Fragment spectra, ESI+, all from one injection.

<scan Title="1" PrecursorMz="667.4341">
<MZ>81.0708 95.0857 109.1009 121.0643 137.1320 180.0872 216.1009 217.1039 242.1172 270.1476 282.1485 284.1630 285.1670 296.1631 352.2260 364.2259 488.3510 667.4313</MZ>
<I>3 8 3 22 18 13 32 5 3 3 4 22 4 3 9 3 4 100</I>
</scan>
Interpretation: Low-mass fragments fit 109.1009 C8H13+, 95.0857 C7H11+, 81.0708 C6H9+. No confident formula. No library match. Elutes at 12.4 min.

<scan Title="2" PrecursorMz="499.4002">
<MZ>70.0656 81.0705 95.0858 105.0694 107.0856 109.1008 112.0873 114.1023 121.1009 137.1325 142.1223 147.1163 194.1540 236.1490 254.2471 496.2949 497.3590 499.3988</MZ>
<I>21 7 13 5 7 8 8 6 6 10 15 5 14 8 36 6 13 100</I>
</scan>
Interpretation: Low-mass fragments fit 147.1163 C11H15+, 109.1008 C8H13+, 107.0856 C8H11+, 105.0694 C8H9+, 95.0858 C7H11+, 81.0705 C6H9+, 70.0656 C4H8N+. No confident formula. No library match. Elutes at 12.4 min.

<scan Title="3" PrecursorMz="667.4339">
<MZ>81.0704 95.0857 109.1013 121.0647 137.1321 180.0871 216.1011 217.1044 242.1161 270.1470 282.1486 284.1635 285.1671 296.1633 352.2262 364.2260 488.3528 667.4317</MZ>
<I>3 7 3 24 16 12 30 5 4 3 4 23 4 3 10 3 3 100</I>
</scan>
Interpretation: Low-mass fragments fit 109.1013 C8H13+, 95.0857 C7H11+, 81.0704 C6H9+. No confident formula. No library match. Elutes at 12.4 min.

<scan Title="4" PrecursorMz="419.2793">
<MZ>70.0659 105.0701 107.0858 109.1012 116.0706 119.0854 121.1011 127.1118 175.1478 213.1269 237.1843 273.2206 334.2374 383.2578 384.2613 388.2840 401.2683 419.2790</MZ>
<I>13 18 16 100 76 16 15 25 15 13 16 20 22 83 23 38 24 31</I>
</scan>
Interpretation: Neutral losses: H2O to 401.2683, 2 H2O to 383.2578, C6H10O4 to 273.2206. Low-mass fragments fit 119.0854 C9H11+, 116.0706 C5H10NO2+, 109.1012 C8H13+, 107.0858 C8H11+, 105.0701 C8H9+, 70.0659 C4H8N+. No confident formula. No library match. Elutes at 12.5 min.

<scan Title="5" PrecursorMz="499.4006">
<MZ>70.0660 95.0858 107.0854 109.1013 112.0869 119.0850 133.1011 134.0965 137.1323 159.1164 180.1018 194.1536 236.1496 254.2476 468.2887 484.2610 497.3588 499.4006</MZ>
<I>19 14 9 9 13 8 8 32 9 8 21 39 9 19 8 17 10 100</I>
<label>"C4H8N+" "C7H11+" "C8H11+" "C8H13+" "C5H10N3+" "C9H11+" "" "C9H12N+" "" "C12H15+" "C10H14NO2+" "C12H20NO+" "" "C16H32NO+" "" "" "" "C30H51N4O2+ (precursor)"</label>
</scan>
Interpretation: Tentative composition C30H51N4O2+. A better scan would help confirm this. Elutes at 12.5 min.

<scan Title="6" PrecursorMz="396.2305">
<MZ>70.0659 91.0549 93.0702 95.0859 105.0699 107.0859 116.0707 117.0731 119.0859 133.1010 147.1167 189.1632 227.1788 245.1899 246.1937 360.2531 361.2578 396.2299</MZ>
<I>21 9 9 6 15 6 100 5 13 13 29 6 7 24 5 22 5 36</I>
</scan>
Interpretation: Neutral losses: HCl to 360.2531. Low-mass fragments fit 147.1167 C11H15+, 119.0859 C9H11+, 116.0707 C5H10NO2+, 107.0859 C8H11+, 105.0699 C8H9+, 95.0859 C7H11+, 93.0702 C7H9+, 91.0549 C7H7+, 70.0659 C4H8N+. Candidate ion formulas, none certain: C21H35NO4P+ 0.47. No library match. Elutes at 12.5 min.

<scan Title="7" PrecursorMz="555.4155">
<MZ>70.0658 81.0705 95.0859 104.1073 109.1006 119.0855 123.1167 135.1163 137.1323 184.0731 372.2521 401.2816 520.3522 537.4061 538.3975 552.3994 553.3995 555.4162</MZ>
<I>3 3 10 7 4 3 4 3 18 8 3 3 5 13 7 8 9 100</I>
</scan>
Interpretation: Neutral losses: H2O to 537.4061. Candidate ion formulas, none certain: C34H55N2O4+ 0.70. Assuming C34H55N2O4+: main product ions: 537.4061 C34H53N2O3+, 401.2816 C24H37N2O3+, 372.2521 C23H34NO3+, 119.0855 C9H11+, 109.1006 C8H13+, 104.1073 C5H14NO+, 95.0859 C7H11+, 81.0705 C6H9+, 70.0658 C4H8N+. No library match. Elutes at 12.5 min.

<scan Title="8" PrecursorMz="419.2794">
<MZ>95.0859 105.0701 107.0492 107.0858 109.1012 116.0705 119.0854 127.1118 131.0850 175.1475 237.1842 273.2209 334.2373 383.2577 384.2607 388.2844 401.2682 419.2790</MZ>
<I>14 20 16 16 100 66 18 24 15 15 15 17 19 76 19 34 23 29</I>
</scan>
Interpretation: Neutral losses: H2O to 401.2682, 2 H2O to 383.2577, C6H10O4 to 273.2209. Low-mass fragments fit 131.0850 C10H11+, 119.0854 C9H11+, 116.0705 C5H10NO2+, 109.1012 C8H13+, 107.0858 C8H11+, 105.0701 C8H9+, 95.0859 C7H11+. No confident formula. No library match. Elutes at 12.5 min.

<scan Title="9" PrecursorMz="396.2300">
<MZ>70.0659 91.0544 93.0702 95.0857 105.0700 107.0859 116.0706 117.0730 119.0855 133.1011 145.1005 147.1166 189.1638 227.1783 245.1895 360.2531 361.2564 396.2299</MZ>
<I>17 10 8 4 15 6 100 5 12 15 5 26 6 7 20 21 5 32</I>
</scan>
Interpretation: Neutral losses: HCl to 360.2531. Low-mass fragments fit 147.1166 C11H15+, 119.0855 C9H11+, 116.0706 C5H10NO2+, 107.0859 C8H11+, 105.0700 C8H9+, 93.0702 C7H9+, 91.0544 C7H7+, 70.0659 C4H8N+. Candidate ion formulas, none certain: C20H34N3O3S+ 0.10. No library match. Elutes at 12.5 min.

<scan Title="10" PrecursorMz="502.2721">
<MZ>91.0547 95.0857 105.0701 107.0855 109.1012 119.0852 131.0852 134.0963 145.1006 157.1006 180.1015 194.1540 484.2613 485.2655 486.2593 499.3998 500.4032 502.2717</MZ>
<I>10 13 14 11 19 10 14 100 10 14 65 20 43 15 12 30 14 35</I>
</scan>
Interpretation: Neutral losses: H2O to 484.2613. Low-mass fragments fit 134.0963 C9H12N+, 131.0852 C10H11+, 119.0852 C9H11+, 109.1012 C8H13+, 107.0855 C8H11+, 105.0701 C8H9+, 95.0857 C7H11+, 91.0547 C7H7+. Candidate ion formulas, none certain: C23H40N3O9+ 0.08. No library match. Elutes at 12.5 min.

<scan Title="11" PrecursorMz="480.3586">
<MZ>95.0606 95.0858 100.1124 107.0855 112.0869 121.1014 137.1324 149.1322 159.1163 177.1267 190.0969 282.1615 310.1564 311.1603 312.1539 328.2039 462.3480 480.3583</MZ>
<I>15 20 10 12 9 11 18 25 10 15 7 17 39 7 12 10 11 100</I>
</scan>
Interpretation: Neutral losses: H2O to 462.3480. Low-mass fragments fit 159.1163 C12H15+, 149.1322 C11H17+, 107.0855 C8H11+, 100.1124 C6H14N+, 95.0858 C7H11+, 95.0606 C5H7N2+. Candidate ion formulas, none certain: C30H46N3O2+ 0.41. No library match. Elutes at 12.5 min.

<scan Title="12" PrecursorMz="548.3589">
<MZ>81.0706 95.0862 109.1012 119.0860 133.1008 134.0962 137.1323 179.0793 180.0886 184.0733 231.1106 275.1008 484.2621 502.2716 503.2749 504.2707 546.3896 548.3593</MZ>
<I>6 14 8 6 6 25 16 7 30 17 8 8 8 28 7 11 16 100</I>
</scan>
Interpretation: Low-mass fragments fit 134.0962 C9H12N+, 119.0860 C9H11+, 109.1012 C8H13+, 95.0862 C7H11+, 81.0706 C6H9+. No confident formula. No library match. Elutes at 12.5 min.

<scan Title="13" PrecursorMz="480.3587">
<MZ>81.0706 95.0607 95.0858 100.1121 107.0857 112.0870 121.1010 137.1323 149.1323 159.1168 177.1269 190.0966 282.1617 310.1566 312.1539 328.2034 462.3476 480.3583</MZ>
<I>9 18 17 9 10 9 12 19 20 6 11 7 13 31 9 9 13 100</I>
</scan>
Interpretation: Neutral losses: H2O to 462.3476. Low-mass fragments fit 159.1168 C12H15+, 149.1323 C11H17+, 107.0857 C8H11+, 100.1121 C6H14N+, 95.0858 C7H11+, 95.0607 C5H7N2+, 81.0706 C6H9+. Candidate ion formulas, none certain: C30H46N3O2+ 0.44. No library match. Elutes at 12.5 min.

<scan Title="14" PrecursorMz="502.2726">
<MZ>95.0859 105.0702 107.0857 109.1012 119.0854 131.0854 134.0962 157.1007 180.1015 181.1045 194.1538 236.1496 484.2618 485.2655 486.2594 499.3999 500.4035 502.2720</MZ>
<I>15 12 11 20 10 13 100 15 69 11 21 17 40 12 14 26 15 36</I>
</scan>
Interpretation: Neutral losses: H2O to 484.2618. Low-mass fragments fit 157.1007 C12H13+, 134.0962 C9H12N+, 131.0854 C10H11+, 119.0854 C9H11+, 109.1012 C8H13+, 107.0857 C8H11+, 105.0702 C8H9+, 95.0859 C7H11+. Candidate ion formulas, none certain: C23H40N3O9+ 0.12. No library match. Elutes at 12.5 min.

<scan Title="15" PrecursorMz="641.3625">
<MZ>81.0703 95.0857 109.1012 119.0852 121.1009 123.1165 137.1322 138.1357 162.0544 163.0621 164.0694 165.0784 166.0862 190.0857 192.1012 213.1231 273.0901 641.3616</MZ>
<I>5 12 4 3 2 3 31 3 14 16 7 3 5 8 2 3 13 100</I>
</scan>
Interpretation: Low-mass fragments fit 119.0852 C9H11+, 109.1012 C8H13+, 95.0857 C7H11+, 81.0703 C6H9+. Candidate ion formulas, none certain: C32H53N2O11+ 0.25. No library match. Elutes at 12.5 min.

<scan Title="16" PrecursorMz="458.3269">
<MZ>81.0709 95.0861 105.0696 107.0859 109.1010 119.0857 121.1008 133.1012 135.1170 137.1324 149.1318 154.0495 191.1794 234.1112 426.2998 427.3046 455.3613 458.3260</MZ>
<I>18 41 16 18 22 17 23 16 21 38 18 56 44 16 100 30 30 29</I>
<label>"C6H9+" "C7H11+" "C8H9+" "C8H11+" "C8H13+" "C9H11+" "" "" "" "" "C11H17+" "C7H8NO3+" "C14H23+" "C13H16NO3+" "C27H40NO3+ (loss of CH4O)" "" "" "C28H44NO4+ (precursor)"</label>
</scan>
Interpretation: C28H44NO4+; most likely C28H43NO4 as [M+H]+. No structure assigned. Elutes at 12.6 min.

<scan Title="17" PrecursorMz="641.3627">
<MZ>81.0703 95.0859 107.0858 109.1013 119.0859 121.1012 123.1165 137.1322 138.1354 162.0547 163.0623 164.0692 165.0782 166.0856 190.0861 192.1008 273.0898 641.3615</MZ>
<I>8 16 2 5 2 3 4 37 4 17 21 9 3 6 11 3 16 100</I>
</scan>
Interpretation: Low-mass fragments fit 119.0859 C9H11+, 109.1013 C8H13+, 107.0858 C8H11+, 95.0859 C7H11+, 81.0703 C6H9+. No confident formula. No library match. Elutes at 12.6 min.

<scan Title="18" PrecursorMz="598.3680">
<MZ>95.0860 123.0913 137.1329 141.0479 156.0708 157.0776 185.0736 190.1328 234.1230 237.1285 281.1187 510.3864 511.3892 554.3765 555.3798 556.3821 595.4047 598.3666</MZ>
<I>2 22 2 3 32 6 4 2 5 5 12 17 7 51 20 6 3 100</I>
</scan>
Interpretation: Neutral losses: CO2 to 554.3765. Low-mass fragments fit 123.0913 C7H11N2+. No confident formula. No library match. Elutes at 12.6 min.

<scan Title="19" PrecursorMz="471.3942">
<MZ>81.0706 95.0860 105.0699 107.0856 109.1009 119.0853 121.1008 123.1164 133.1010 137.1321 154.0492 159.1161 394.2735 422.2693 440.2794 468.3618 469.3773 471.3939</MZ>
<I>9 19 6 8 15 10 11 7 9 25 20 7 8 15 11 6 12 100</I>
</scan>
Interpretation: Low-mass fragments fit 119.0853 C9H11+, 109.1009 C8H13+, 107.0856 C8H11+, 105.0699 C8H9+, 95.0860 C7H11+, 81.0706 C6H9+. No confident formula. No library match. Elutes at 12.6 min.

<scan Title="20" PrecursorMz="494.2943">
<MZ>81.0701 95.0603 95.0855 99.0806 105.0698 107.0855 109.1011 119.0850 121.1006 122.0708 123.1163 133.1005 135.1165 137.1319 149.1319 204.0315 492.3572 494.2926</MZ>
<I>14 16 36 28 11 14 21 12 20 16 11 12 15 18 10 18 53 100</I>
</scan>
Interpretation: Low-mass fragments fit 149.1319 C11H17+, 119.0850 C9H11+, 109.1011 C8H13+, 107.0855 C8H11+, 105.0698 C8H9+, 95.0855 C7H11+, 95.0603 C5H7N2+, 81.0701 C6H9+. No confident formula. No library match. Elutes at 12.6 min.

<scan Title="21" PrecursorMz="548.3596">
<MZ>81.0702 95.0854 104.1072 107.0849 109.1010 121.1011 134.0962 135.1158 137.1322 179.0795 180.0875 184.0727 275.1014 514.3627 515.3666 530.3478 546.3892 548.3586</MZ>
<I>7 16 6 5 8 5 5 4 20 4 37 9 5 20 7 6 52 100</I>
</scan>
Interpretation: Neutral losses: H2O to 530.3478. Low-mass fragments fit 134.0962 C9H12N+, 109.1010 C8H13+, 104.1072 C5H14NO+, 95.0854 C7H11+, 81.0702 C6H9+. No confident formula. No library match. Elutes at 12.6 min.

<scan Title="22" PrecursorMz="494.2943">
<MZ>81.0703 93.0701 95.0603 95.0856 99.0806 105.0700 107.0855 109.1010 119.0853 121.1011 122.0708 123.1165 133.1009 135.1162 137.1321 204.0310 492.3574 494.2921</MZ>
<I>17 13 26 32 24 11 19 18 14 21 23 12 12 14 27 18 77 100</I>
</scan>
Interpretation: Low-mass fragments fit 119.0853 C9H11+, 109.1010 C8H13+, 107.0855 C8H11+, 105.0700 C8H9+, 95.0856 C7H11+, 95.0603 C5H7N2+, 93.0701 C7H9+, 81.0703 C6H9+. No confident formula. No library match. Elutes at 12.7 min.

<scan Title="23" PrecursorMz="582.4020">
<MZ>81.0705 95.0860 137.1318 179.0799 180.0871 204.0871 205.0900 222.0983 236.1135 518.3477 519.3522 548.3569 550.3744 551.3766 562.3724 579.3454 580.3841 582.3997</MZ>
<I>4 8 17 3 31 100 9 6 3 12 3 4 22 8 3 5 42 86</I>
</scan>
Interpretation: Neutral losses: CH4O to 550.3744. Low-mass fragments fit 95.0860 C7H11+. Candidate ion formulas, none certain: C32H56NO8+ 0.29. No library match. Elutes at 12.7 min.

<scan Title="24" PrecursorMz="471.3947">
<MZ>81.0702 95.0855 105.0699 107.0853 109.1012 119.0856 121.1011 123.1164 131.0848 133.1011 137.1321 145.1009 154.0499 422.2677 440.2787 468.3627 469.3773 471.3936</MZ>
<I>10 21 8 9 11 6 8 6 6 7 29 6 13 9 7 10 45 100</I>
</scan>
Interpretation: Low-mass fragments fit 145.1009 C11H13+, 119.0856 C9H11+, 109.1012 C8H13+, 107.0853 C8H11+, 105.0699 C8H9+, 95.0855 C7H11+, 81.0702 C6H9+. Candidate ion formulas, none certain: C30H51N2O2+ 0.32. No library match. Elutes at 12.7 min.

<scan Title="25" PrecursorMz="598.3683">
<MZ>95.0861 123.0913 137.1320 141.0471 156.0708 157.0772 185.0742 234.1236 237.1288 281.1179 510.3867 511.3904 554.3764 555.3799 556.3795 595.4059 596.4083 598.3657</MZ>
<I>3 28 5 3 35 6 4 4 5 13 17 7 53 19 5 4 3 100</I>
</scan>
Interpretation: Neutral losses: CO2 to 554.3764. Low-mass fragments fit 123.0913 C7H11N2+. No confident formula. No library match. Elutes at 12.7 min.

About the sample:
Sample origin: Tethya (sponge)
Study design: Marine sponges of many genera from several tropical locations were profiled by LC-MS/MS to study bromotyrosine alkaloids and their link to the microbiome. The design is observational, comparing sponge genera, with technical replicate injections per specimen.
Run details: extract: dichloromethane-methanol (1:1); material: frozen sponge tissue; method: C18 reversed phase, positive ESI, Bruker ImpactII Qq-TOF; setting: Solomon Islands
Title: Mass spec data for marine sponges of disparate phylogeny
